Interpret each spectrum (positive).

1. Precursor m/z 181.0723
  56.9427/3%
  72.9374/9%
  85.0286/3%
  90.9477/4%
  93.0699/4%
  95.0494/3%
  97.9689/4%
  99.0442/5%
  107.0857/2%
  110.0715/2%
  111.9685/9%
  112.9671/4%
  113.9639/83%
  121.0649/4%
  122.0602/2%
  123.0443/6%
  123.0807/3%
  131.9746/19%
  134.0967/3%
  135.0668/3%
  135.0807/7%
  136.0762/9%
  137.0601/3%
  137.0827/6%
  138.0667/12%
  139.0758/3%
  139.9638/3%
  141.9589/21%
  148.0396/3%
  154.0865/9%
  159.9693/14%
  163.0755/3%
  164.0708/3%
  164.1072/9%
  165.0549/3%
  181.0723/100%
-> The ion is C7H9N4O2+. Some main peaks are unassigned, so the spectrum may be mixed. Observed at 42 s.

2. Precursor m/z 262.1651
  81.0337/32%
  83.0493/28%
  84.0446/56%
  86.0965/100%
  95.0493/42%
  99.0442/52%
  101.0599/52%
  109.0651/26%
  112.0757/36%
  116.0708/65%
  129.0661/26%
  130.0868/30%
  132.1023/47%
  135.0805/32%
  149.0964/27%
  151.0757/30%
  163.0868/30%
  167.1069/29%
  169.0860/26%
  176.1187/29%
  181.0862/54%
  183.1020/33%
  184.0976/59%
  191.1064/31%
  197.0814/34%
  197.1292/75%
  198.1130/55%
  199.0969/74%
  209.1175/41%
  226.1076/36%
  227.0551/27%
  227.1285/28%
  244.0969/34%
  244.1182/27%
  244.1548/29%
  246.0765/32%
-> Ion formula probably C12H24NO5+. Observed at 41 s.
Annotated peaks: 244.1548 C12H22NO4+ (H2O lost); 227.1285 C12H19O4+ (H2O + NH3 lost); 209.1175 C12H17O3+ (2 H2O + NH3 lost); 199.0969 C10H15O4+ (C2H9NO lost); 198.1130 C10H16NO3+ (C2H8O2 lost); 191.1064 C12H15O2+ (H9NO3 lost); 184.0976 C9H14NO3+ (C3H10O2 lost); 183.1020 C10H15O3+ (C2H9NO2 lost); 181.0862 C10H13O3+ (C2H11NO2 lost); 169.0860 C9H13O3+ (C3H11NO2 lost); 167.1069 C10H15O2+ (C2H9NO3 lost); 151.0757 C9H11O2+; 149.0964 C10H13O+; 135.0805 C9H11O+; 132.1023 C6H14NO2+; 130.0868 C6H12NO2+; 116.0708 C5H10NO2+; 112.0757 C6H10NO+; 109.0651 C7H9O+; 101.0599 C5H9O2+; 99.0442 C5H7O2+; 95.0493 C6H7O+; 86.0965 C5H12N+; 84.0446 C4H6NO+; 83.0493 C5H7O+; 81.0337 C5H5O+

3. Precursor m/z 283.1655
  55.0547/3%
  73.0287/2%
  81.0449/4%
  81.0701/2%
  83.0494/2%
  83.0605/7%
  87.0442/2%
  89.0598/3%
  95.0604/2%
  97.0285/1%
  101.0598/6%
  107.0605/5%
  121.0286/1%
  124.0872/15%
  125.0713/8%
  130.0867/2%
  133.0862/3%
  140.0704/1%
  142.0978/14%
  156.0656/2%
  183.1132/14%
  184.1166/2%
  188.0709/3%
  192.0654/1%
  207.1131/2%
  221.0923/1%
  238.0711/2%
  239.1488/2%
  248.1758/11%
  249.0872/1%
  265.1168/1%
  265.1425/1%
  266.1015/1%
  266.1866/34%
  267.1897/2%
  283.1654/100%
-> The ion is C14H23N2O4+. This scan alone may not settle the call. Observed at 50 s.

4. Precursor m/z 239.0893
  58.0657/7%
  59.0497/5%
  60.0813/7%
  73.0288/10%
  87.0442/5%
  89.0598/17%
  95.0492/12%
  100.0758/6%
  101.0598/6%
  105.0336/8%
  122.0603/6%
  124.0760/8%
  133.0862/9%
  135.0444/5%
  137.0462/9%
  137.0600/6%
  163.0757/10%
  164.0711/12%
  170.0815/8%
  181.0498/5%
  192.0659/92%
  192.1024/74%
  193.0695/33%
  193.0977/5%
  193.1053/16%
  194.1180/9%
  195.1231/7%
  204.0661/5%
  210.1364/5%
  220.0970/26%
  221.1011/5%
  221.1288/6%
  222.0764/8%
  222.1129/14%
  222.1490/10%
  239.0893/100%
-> By mass alone: 170.0815 C8H12NO3+, 137.0462 C5H5N4O+, 133.0862 C6H13O3+, 122.0603 C7H8NO+, 101.0598 C5H9O2+, 100.0758 C5H10NO+, 95.0492 C6H7O+, 89.0598 C4H9O2+, 87.0442 C4H7O2+, 73.0288 C3H5O2+, 60.0813 C3H10N+, 59.0497 C3H7O+, 58.0657 C3H8N+. Observed at 47 s.

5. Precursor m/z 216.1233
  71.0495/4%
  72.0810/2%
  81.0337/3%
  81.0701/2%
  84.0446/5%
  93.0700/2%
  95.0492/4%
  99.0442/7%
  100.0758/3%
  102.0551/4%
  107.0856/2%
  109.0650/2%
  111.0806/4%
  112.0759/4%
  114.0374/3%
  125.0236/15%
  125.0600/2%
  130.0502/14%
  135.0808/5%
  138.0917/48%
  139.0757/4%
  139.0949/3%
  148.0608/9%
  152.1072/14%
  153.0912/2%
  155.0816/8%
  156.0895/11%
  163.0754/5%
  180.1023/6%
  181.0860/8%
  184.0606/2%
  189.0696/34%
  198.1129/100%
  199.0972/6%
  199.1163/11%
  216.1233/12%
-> C10H18NO4+; most likely C10H17NO4 as [M+H]+. No structure assigned. Observed at 48 s.
Annotated peaks: 216.1233 precursor; 199.0972 C10H15O4+ (NH3 lost); 198.1129 C10H16NO3+ (H2O lost); 181.0860 C10H13O3+ (H2O + NH3 lost); 180.1023 C10H14NO2+ (2 H2O lost); 163.0754 C10H11O2+ (2 H2O + NH3 lost); 152.1072 C9H14NO+ (CH2O2 + H2O lost); 148.0608 C5H10NO4+ (C5H8 lost); 138.0917 C8H12NO+ (C2H6O3 lost); 135.0808 C9H11O+ (CH7NO3 lost); 130.0502 C5H8NO3+ (C5H10O lost); 111.0806 C7H11O+; 99.0442 C5H7O2+; 95.0492 C6H7O+; 84.0446 C4H6NO+
Possible structures for C10H17NO4 [M+H]+ (probability): 2-(cyclopentylamino)pentanedioic acid, O=C(O)CCC(NC1CCCC1)C(=O)O (0.19); none of these (0.81)

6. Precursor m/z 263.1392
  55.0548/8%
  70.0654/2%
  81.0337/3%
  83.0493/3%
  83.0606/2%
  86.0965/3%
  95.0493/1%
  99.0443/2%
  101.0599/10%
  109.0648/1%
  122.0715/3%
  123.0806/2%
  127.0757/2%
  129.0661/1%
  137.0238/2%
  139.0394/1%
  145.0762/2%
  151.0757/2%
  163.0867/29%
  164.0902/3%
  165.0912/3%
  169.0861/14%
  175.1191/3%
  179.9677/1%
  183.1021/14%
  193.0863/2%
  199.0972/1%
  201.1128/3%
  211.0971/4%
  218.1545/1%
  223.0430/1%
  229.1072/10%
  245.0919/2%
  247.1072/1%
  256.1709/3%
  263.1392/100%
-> Ion formula probably C14H19N2O3+. This scan alone may not settle the call. Observed at 51 s.
Annotated peaks: 263.1392 precursor; 193.0863 C11H13O3+ (C3H6N2 lost); 183.1021 C10H15O3+ (C4H4N2 lost); 169.0861 C9H13O3+ (C5H6N2 lost); 163.0867 C9H11N2O+; 151.0757 C9H11O2+; 145.0762 C9H9N2+; 139.0394 C7H7O3+; 137.0238 C7H5O3+; 127.0757 C7H11O2+; 123.0806 C8H11O+; 109.0648 C7H9O+; 101.0599 C5H9O2+; 99.0443 C5H7O2+; 86.0965 C5H12N+; 83.0606 C4H7N2+; 83.0493 C5H7O+; 81.0337 C5H5O+; 70.0654 C4H8N+; 55.0548 C4H7+

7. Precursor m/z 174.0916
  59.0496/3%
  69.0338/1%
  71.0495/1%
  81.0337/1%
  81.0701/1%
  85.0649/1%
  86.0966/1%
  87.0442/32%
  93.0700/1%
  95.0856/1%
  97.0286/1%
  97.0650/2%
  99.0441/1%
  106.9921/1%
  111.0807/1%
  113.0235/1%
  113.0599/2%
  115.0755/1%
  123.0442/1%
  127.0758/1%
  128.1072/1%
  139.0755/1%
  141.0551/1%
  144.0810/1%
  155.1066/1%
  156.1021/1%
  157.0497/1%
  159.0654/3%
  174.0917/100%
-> The ion is C11H12NO+. This scan alone may not settle the call. Observed at 43 s.

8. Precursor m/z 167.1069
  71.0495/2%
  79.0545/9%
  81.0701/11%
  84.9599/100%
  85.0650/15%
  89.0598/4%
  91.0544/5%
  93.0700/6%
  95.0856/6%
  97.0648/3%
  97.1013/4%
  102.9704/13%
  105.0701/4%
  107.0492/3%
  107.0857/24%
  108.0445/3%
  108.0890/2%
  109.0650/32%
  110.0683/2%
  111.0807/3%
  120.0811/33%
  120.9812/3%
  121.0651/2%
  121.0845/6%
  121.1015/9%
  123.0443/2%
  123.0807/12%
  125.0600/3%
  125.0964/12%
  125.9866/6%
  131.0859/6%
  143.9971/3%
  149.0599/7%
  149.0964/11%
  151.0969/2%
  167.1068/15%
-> Precursor loses H2O to 149.0964, C2H2O to 125.0964, C2H4O2 to 107.0857. By mass alone: 149.0964 C10H13O+, 125.0964 C8H13O+, 123.0807 C8H11O+, 121.1015 C9H13+, 120.0811 C8H10N+, 109.0650 C7H9O+, 107.0857 C8H11+, 95.0856 C7H11+, 93.0700 C7H9+, 85.0650 C5H9O+, 81.0701 C6H9+, 79.0545 C6H7+. Observed at 45 s.

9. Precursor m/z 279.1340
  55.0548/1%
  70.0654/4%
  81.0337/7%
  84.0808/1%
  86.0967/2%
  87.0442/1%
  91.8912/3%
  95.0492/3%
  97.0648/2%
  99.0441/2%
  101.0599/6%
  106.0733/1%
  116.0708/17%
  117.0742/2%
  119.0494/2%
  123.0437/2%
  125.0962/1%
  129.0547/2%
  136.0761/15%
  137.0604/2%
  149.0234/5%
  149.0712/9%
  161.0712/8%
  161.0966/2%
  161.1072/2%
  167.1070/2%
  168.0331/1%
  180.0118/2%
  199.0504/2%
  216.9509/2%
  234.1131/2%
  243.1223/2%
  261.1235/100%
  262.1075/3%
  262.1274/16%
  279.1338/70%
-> C14H19N2O4+; most likely C14H18N2O4 as [M+H]+. No structure assigned. This scan alone may not settle the call. Observed at 46 s.
Annotated peaks: 279.1338 precursor; 261.1235 C14H17N2O3+ (H2O lost); 161.0712 C9H9N2O+; 149.0712 C8H9N2O+; 149.0234 C8H5O3+; 136.0761 C8H10NO+; 116.0708 C5H10NO2+; 101.0599 C5H9O2+; 81.0337 C5H5O+; 70.0654 C4H8N+
Possible structures for C14H18N2O4 [M+H]+ (probability): tyrosyl-proline, NC(Cc1ccc(O)cc1)C(=O)N1CCCC1C(=O)O (0.30); none of these (0.70)

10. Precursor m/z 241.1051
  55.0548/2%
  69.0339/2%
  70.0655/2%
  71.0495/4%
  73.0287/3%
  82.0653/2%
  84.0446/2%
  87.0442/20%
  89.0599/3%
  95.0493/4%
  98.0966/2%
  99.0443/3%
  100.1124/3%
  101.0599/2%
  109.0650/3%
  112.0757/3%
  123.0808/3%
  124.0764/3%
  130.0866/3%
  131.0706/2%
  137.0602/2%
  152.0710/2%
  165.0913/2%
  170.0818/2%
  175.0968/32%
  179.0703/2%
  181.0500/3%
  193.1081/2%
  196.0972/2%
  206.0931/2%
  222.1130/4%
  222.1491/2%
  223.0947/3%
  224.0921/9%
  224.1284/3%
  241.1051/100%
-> Precursor loses H2O to 223.0947. By mass alone: 170.0818 C8H12NO3+, 131.0706 C6H11O3+, 130.0866 C6H12NO2+, 124.0764 C7H10NO+, 112.0757 C6H10NO+, 101.0599 C5H9O2+, 99.0443 C5H7O2+, 98.0966 C6H12N+, 89.0599 C4H9O2+, 87.0442 C4H7O2+, 84.0446 C4H6NO+, 82.0653 C5H8N+, 73.0287 C3H5O2+, 71.0495 C4H7O+, 70.0655 C4H8N+, 69.0339 C4H5O+, 55.0548 C4H7+. Observed at 46 s.

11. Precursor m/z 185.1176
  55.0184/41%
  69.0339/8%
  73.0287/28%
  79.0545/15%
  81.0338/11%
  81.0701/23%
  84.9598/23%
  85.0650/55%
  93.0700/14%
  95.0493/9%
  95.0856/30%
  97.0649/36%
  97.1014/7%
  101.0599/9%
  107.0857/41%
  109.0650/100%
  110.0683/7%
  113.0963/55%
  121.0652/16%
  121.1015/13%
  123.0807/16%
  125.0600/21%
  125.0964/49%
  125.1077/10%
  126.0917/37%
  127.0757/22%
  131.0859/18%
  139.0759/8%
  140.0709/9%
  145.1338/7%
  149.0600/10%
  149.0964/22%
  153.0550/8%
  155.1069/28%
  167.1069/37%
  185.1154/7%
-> C10H17O3+; most likely C10H16O3 as [M+H]+. No structure assigned. Observed at 46 s.
Annotated peaks: 185.1154 precursor; 167.1069 C10H15O2+ (H2O lost); 155.1069 C9H15O2+ (CH2O lost); 149.0964 C10H13O+ (2 H2O lost); 139.0759 C8H11O2+ (C2H6O lost); 131.0859 C10H11+ (3 H2O lost); 127.0757 C7H11O2+ (C3H6O lost); 125.0964 C8H13O+ (C2H4O2 lost); 125.0600 C7H9O2+ (C3H8O lost); 123.0807 C8H11O+ (C2H6O2 lost); 121.1015 C9H13+ (CH2O2 + H2O lost); 121.0652 C8H9O+ (C2H8O2 lost); 113.0963 C7H13O+ (C3H4O2 lost); 109.0650 C7H9O+ (C3H8O2 lost); 107.0857 C8H11+ (C2H6O3 lost); 101.0599 C5H9O2+ (C5H8O lost); 97.1014 C7H13+ (C3H4O3 lost); 97.0649 C6H9O+ (C4H8O2 lost); 95.0856 C7H11+ (C3H6O3 lost); 95.0493 C6H7O+ (C4H10O2 lost); 93.0700 C7H9+ (C3H8O3 lost); 85.0650 C5H9O+; 81.0701 C6H9+; 81.0338 C5H5O+; 79.0545 C6H7+; 73.0287 C3H5O2+; 69.0339 C4H5O+; 55.0184 C3H3O+

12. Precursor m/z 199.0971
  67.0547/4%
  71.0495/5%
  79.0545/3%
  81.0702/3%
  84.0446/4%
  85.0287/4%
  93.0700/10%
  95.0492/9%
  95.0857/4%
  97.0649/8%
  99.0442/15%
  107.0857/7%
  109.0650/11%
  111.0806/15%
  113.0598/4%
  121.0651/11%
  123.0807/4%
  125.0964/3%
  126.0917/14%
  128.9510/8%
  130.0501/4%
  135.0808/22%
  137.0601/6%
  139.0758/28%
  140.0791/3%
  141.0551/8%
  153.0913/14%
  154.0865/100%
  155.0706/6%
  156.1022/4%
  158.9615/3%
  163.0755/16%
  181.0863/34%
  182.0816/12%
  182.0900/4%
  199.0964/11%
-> Ion formula probably C10H15O4+. This scan alone may not settle the call. Observed at 41 s.
Annotated peaks: 199.0964 precursor; 181.0863 C10H13O3+ (H2O lost); 163.0755 C10H11O2+ (2 H2O lost); 155.0706 C8H11O3+ (C2H4O lost); 153.0913 C9H13O2+ (CH2O2 lost); 141.0551 C7H9O3+ (C3H6O lost); 139.0758 C8H11O2+ (C2H4O2 lost); 137.0601 C8H9O2+ (C2H6O2 lost); 135.0808 C9H11O+ (CH2O2 + H2O lost); 121.0651 C8H9O+ (C2H6O3 lost); 111.0806 C7H11O+ (C3H4O3 lost); 109.0650 C7H9O+ (C3H6O3 lost); 107.0857 C8H11+ (C2H4O4 lost); 99.0442 C5H7O2+; 97.0649 C6H9O+; 95.0857 C7H11+; 95.0492 C6H7O+; 93.0700 C7H9+; 71.0495 C4H7O+

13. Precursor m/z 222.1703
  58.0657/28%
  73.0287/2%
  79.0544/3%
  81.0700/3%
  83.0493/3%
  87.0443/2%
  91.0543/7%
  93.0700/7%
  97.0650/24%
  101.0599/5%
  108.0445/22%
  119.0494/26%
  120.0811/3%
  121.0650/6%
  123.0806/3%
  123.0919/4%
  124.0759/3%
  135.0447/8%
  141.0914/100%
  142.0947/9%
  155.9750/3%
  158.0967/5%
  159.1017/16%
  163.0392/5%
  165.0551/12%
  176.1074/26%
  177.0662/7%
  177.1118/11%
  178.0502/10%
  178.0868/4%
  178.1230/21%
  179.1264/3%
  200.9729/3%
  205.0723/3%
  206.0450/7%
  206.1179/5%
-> Ion formula probably C10H24NO4+. Observed at 44 s.
Annotated peaks: 159.1017 C8H15O3+ (C2H9NO lost); 141.0914 C8H13O2+ (C2H11NO2 lost); 121.0650 C8H9O+; 101.0599 C5H9O2+; 97.0650 C6H9O+; 93.0700 C7H9+; 91.0543 C7H7+

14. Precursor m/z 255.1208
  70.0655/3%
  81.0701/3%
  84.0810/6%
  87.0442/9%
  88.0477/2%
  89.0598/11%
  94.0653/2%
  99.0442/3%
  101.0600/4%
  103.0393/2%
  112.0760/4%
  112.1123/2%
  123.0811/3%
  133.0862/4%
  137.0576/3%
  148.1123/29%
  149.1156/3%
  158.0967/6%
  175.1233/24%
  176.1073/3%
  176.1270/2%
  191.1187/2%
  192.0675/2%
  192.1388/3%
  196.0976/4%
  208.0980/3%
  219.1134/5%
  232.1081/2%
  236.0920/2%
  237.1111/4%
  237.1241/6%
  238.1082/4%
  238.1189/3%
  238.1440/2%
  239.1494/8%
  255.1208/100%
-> Precursor loses H2O to 237.1111. By mass alone: 158.0967 C11H12N+, 148.1123 C10H14N+, 133.0862 C6H13O3+, 112.1123 C7H14N+, 112.0760 C6H10NO+, 103.0393 C4H7O3+, 101.0600 C5H9O2+, 99.0442 C5H7O2+, 94.0653 C6H8N+, 89.0598 C4H9O2+, 87.0442 C4H7O2+, 84.0810 C5H10N+, 81.0701 C6H9+, 70.0655 C4H8N+. Observed at 51 s.

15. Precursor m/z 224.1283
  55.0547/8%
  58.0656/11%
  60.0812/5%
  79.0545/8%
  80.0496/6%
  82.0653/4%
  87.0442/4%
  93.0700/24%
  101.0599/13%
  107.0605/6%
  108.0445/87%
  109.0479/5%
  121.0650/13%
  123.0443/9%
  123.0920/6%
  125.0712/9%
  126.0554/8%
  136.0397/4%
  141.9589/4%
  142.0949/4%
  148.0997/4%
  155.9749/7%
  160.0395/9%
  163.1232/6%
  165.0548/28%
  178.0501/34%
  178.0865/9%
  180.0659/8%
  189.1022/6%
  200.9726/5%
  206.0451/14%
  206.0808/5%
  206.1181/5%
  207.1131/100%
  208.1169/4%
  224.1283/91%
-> Ion formula probably C12H18NO3+. Observed at 43 s.
Annotated peaks: 224.1283 precursor; 206.1181 C12H16NO2+ (H2O lost); 180.0659 C9H10NO3+ (C3H8 lost); 178.0865 C10H12NO2+ (C2H6O lost); 165.0548 C9H9O3+ (C3H9N lost); 126.0554 C6H8NO2+ (C6H10O lost); 123.0443 C7H7O2+; 121.0650 C8H9O+; 108.0445 C6H6NO+; 101.0599 C5H9O2+; 93.0700 C7H9+; 80.0496 C5H6N+; 79.0545 C6H7+; 60.0812 C3H10N+; 58.0656 C3H8N+; 55.0547 C4H7+

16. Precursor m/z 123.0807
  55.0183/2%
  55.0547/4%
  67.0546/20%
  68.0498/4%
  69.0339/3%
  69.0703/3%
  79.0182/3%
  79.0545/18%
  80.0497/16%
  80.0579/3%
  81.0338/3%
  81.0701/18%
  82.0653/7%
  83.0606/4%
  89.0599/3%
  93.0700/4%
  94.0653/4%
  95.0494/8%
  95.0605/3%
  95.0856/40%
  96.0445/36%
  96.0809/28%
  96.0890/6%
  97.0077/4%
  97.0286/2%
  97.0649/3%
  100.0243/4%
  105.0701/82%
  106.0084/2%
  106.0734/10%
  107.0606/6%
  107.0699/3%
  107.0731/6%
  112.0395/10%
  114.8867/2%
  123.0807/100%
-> C8H11O+; most likely C8H10O as [M+H]+. No structure assigned. Observed at 45 s.
Annotated peaks: 123.0807 precursor; 105.0701 C8H9+ (H2O lost); 95.0856 C7H11+ (CO lost); 95.0494 C6H7O+ (C2H4 lost); 93.0700 C7H9+ (CH2O lost); 81.0701 C6H9+ (C2H2O lost); 79.0545 C6H7+ (C2H4O lost); 67.0546 C5H7+ (C3H4O lost); 55.0547 C4H7+ (C4H4O lost)

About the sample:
Organism or sample type: Homo sapiens
Mass spectrometer: Q Exactive
Study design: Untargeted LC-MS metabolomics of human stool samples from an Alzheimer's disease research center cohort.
Sample metadata: material: stool
Project: U19 Stanford ADRC Samples
